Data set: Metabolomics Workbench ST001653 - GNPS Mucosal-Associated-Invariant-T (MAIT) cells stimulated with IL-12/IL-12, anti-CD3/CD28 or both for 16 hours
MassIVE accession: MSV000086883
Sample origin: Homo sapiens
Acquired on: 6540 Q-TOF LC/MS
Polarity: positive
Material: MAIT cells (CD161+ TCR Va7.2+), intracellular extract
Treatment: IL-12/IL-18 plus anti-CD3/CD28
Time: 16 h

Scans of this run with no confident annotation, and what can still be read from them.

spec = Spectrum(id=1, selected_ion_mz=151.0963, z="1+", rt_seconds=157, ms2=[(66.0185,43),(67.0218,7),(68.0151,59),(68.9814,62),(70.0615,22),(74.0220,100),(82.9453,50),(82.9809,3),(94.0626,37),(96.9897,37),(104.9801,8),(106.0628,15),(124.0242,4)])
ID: C6H15O4+; most likely C6H14O4 as [M+H]+. No structure assigned. Some main peaks are unassigned, so the spectrum may be mixed.

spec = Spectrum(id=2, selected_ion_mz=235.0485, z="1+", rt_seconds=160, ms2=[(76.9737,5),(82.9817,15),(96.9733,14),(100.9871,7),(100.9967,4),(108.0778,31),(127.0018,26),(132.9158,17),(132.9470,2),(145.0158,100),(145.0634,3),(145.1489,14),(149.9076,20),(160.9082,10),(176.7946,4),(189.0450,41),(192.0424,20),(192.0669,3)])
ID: Neutral losses: HNCO to 192.0424. Small ions: 127.0018 C5H3O4+.

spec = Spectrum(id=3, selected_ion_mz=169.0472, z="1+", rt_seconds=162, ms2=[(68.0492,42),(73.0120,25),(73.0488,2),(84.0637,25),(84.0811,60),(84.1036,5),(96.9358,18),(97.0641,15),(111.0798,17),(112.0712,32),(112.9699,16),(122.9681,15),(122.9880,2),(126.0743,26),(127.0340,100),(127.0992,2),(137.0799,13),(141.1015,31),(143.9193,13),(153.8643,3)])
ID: Unknown.

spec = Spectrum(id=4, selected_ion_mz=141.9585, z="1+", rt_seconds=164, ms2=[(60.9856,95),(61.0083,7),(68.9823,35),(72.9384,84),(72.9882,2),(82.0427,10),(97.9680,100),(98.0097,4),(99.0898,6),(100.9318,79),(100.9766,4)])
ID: Reads as inorganic or metal-containing ion.

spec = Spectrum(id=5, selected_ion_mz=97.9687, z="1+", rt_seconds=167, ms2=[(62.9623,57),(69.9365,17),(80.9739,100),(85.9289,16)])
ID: Reads as inorganic or metal-containing ion.

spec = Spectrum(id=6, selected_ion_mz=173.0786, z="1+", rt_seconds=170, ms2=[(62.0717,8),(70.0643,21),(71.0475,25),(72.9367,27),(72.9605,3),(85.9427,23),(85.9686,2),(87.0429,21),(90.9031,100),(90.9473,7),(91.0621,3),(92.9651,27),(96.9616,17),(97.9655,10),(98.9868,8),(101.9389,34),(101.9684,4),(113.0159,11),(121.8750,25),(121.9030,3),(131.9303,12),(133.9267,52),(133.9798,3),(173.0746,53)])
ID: Reads as inorganic or metal-containing ion. A better scan would help confirm this.

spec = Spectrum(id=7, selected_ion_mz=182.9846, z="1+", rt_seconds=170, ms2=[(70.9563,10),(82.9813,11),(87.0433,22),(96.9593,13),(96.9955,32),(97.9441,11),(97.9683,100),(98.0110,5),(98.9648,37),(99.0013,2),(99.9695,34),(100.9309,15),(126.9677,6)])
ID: Reads as inorganic or metal-containing ion.

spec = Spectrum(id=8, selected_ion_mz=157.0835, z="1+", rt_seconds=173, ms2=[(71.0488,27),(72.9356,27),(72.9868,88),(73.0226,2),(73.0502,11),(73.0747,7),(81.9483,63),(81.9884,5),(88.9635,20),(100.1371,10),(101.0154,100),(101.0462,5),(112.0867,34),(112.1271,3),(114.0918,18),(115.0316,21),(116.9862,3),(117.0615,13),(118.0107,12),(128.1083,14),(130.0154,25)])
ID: Small ions: 112.0867 C5H10N3+.

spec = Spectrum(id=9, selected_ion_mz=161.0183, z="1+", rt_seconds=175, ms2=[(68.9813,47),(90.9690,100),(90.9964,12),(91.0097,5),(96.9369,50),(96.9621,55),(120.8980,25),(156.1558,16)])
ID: Reads as inorganic or metal-containing ion.

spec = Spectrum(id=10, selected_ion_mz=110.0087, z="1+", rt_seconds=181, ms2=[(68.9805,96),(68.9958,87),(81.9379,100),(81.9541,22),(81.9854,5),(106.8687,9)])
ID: Ion formula probably CH4NO5+. Some main peaks are unassigned, so the spectrum may be mixed.

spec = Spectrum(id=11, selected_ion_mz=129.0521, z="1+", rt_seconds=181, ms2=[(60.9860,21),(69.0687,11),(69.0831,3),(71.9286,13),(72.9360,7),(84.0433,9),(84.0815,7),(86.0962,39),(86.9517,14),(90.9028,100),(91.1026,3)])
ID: Reads as inorganic or metal-containing ion. A better scan would help confirm this.

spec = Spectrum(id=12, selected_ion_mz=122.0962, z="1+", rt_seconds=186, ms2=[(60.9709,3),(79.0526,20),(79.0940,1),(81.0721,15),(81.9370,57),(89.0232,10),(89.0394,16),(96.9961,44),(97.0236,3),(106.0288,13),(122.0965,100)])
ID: Ion formula probably C8H12N+. Some main peaks are unassigned, so the spectrum may be mixed.

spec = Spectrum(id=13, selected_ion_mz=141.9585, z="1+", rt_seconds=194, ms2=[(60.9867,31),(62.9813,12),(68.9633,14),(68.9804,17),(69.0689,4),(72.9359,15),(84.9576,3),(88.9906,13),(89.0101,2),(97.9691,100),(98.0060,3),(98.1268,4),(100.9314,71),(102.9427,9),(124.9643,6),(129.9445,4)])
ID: Reads as inorganic or metal-containing ion.

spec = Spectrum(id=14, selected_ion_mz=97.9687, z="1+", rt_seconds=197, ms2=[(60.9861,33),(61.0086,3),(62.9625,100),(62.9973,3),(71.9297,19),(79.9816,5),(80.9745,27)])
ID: Reads as inorganic or metal-containing ion.

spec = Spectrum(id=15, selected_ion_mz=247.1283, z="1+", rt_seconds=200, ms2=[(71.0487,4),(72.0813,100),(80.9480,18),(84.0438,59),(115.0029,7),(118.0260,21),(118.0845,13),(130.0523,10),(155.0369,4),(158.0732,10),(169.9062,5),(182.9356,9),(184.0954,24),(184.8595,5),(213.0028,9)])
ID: Likely Val-Glu, CC(C)C(N)C(=O)NC(CCC(=O)O)C(=O)O or a close isomer (C10H18N2O5, [M+H]+). Likely class: Carboxylic acids and derivatives. A better scan would help confirm this.
Ranked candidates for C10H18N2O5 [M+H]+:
  Val-Glu, CC(C)C(N)C(=O)NC(CCC(=O)O)C(=O)O (0.31)
  gamma-glutamylvaline, CC(C)C(NC(=O)CCC(N)C(=O)O)C(=O)O (0.21)
  not listed (0.48)
Fragment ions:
  m/z 130.0523 C8H6N2+•
  m/z 115.0029 C4H3O4+
  m/z 84.0438 C4H6NO+
  m/z 72.0813 C4H10N+

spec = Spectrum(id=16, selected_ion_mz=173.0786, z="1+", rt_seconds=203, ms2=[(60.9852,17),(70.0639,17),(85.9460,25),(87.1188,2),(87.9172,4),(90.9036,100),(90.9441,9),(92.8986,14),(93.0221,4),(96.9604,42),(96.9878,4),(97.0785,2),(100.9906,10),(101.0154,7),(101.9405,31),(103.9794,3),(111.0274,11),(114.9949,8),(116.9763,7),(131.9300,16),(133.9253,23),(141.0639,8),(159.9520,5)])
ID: Reads as inorganic or metal-containing ion.

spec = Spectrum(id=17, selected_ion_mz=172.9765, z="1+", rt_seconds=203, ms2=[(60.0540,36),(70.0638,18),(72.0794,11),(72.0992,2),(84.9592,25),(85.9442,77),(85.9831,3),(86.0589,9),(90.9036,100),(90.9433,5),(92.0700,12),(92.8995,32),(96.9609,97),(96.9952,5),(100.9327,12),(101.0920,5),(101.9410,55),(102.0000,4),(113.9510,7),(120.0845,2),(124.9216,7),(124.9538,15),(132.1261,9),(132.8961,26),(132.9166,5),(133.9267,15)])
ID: Reads as inorganic or metal-containing ion.

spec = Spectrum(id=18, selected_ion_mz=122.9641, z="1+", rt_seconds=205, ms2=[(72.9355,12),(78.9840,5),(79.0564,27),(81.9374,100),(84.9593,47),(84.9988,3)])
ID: Reads as inorganic or metal-containing ion.

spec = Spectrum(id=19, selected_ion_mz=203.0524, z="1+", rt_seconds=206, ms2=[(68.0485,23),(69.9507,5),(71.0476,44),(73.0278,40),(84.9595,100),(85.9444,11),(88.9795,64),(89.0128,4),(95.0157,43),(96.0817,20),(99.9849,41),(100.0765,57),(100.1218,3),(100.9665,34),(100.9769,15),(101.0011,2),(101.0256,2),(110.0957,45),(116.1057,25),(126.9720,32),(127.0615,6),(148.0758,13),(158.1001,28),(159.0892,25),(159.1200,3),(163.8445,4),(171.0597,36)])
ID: Small ions: 73.0278 C3H5O2+.
